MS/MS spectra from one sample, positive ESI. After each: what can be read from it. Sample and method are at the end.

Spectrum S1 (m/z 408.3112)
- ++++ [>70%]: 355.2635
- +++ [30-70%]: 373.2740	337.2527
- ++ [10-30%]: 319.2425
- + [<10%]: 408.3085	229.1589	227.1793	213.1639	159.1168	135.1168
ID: [M+NH4]+ of C24H38O4; a weak lead is 7alpha-hydroxy-3-oxo-5beta-cholan-24-oate, CC(CCC(=O)O)C1CCC2C3C(O)CC4CC(=O)CCC4(C)C3CCC12C or something close to it. tR 10.7 min.
Chance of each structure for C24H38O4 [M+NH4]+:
  30% Apocholic acid, CC(CCC(=O)O)C1CCC2=C3CCC4CC(O)CCC4(C)C3CC(O)C21C
  12% 7alpha-hydroxy-3-oxo-5beta-cholan-24-oate, CC(CCC(=O)O)C1CCC2C3C(O)CC4CC(=O)CCC4(C)C3CCC12C
  58% none of these
Assigned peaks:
  135.1168 C10H15+
  159.1168 C12H15+
  213.1639 C16H21+
  319.2425 C24H31+ (loss of H11NO4)
  337.2527 C24H33O+ (loss of H9NO3)
  355.2635 C24H35O2+ (loss of 2 H2O + NH3)
  373.2740 C24H37O3+ (loss of H2O + NH3)
  408.3085 C24H42NO4+ precursor

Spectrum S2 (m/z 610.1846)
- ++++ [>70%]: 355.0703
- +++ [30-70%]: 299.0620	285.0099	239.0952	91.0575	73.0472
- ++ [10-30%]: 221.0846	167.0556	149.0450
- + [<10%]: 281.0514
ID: Reads as siloxane background ion. tR 12.7 min.

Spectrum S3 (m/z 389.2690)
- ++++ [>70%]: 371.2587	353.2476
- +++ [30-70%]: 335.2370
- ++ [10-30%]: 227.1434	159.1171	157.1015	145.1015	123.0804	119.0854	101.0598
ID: Likely CC(CCC(=O)O)C1CCC2C3C(O)C(O)C4CC(O)CCC4(C)C3CC(O)C12C or a close isomer (C24H40O6, [M+H-2H2O]+). tR 9.3 min.
Chance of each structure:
  11% 3beta,7alpha,12alpha-Trihydroxychol-5-en-24-oic Acid, CC(CCC(=O)O)C1CCC2C3C(O)C=C4CC(O)CCC4(C)C3CC(O)C12C as [M+H-H2O]+
  5% CC(CCC(=O)O)C1CCC2C3C(O)C(O)C4CC(O)CCC4(C)C3CC(O)C12C as [M+H-2H2O]+
  4% CC(CCC(=O)O)C1CCC2C3C(=O)C(O)C4CC(O)CCC4(C)C3CCC12C as [M+H-H2O]+
  80% none of these
Assigned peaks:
  101.0598 C5H9O2+
  119.0854 C9H11+
  123.0804 C8H11O+
  145.1015 C11H13+
  157.1015 C12H13+
  159.1171 C12H15+
  227.1434 C16H19O+
  335.2370 C24H31O+ (loss of 3 H2O)
  353.2476 C24H33O2+ (loss of 2 H2O)
  371.2587 C24H35O3+ (loss of H2O)

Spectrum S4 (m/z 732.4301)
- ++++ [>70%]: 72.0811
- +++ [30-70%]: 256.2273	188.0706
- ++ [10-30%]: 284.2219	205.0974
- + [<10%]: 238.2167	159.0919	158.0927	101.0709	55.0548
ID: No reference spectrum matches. No formula scored well. Low-mass fragments fit 159.0919 C10H11N2+, 158.0927 C6H12N3O2+, 101.0709 C4H9N2O+, 72.0811 C4H10N+. tR 7.8 min.

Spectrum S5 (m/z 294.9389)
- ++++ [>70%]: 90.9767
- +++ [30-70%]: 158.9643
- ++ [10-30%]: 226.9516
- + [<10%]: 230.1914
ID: Reads as inorganic or metal-containing ion. tR 12.7 min.

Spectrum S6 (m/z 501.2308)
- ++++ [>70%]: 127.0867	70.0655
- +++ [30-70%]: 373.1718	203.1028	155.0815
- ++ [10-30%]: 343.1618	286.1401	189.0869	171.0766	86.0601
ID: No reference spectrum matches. No formula scored well. Low-mass fragments fit 171.0766 C7H11N2O3+, 155.0815 C7H11N2O2+, 127.0867 C6H11N2O+, 86.0601 C4H8NO+, 70.0655 C4H8N+. tR 0.8 min.

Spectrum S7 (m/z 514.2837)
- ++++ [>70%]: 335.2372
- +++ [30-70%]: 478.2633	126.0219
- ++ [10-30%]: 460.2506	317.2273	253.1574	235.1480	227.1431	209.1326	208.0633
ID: [M+H]+ of C26H43NO7S; a weak lead is 7-oxo-taurodeoxycholate, CC(CCC(=O)NCCS(=O)(=O)O)C1CCC2C3C(=O)CC4CC(O)CCC4(C)C3CC(O)C12C or something close to it. Class: Steroids and steroid derivatives. tR 9.3 min.
Chance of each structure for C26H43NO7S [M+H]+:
  32% 7-oxo-taurodeoxycholate, CC(CCC(=O)NCCS(=O)(=O)O)C1CCC2C3C(=O)CC4CC(O)CCC4(C)C3CC(O)C12C
  68% none of these
Assigned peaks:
  126.0219 C2H8NO3S+
  208.0633 C7H14NO4S+
  209.1326 C16H17+
  227.1431 C16H19O+
  235.1480 C18H19+
  317.2273 C24H29+
  335.2372 C24H31O+
  460.2506 C26H38NO4S+ (loss of 3 H2O)
  478.2633 C26H40NO5S+ (loss of 2 H2O)

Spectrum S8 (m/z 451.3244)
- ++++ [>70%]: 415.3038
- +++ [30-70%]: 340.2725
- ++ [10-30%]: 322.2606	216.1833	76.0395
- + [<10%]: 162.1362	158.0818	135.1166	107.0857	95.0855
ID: Ion formula C26H44NO5+; adduct and structure open. The selected precursor is its M+1 isotope peak. tR 9.8 min.

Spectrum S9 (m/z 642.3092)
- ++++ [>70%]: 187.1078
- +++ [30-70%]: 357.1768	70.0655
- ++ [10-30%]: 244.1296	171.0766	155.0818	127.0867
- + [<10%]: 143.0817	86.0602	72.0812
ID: C27H44N7O11+; most likely C27H43N7O11 as [M+H]+. No structure assigned. tR 1.1 min.
Assigned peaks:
  70.0655 C4H8N+
  72.0812 C4H10N+
  86.0602 C4H8NO+
  127.0867 C6H11N2O+
  143.0817 C6H11N2O2+
  155.0818 C7H11N2O2+
  171.0766 C7H11N2O3+
  187.1078 C8H15N2O3+
  244.1296 C10H18N3O4+

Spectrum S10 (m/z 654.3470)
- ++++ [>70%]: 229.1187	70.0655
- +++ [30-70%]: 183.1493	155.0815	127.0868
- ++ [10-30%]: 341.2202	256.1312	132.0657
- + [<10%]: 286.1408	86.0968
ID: C29H48N7O10+; most likely C29H47N7O10 as [M+H]+. No structure assigned. tR 3.0 min.
Assigned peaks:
  70.0655 C4H8N+
  86.0968 C5H12N+
  127.0868 C6H11N2O+
  132.0657 C5H10NO3+
  155.0815 C7H11N2O2+
  183.1493 C10H19N2O+
  229.1187 C10H17N2O4+
  256.1312 C12H14N7+

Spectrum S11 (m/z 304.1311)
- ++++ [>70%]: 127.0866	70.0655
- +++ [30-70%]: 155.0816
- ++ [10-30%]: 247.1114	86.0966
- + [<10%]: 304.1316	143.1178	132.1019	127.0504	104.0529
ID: C12H22N3O4S+; most likely C12H21N3O4S as [M+H]+. No structure assigned. tR 1.0 min.
Chance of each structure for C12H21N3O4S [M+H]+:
  13% Gly-Pro-Met, CSCCC(NC(=O)C1CCCN1C(=O)CN)C(=O)O
  87% none of these
Assigned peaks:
  70.0655 C4H8N+
  86.0966 C5H12N+
  104.0529 C4H10NS+
  127.0504 C5H7N2O2+
  127.0866 C6H11N2O+
  132.1019 C6H14NO2+
  155.0816 C7H11N2O2+
  247.1114 C10H19N2O3S+ (loss of C2H3NO)
  304.1316 C12H22N3O4S+ precursor

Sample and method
Sample origin: Paenibacillus polymyxa
Acquired on: Q Exactive
Extract: methanol-water 4:1
Treatment: inoculated with Paenibacillus
Method: C18 positive mode Q Exactive
Material: spent coffee grounds
Time: 8 days
Dataset: Paenibacillus in spent coffee grounds
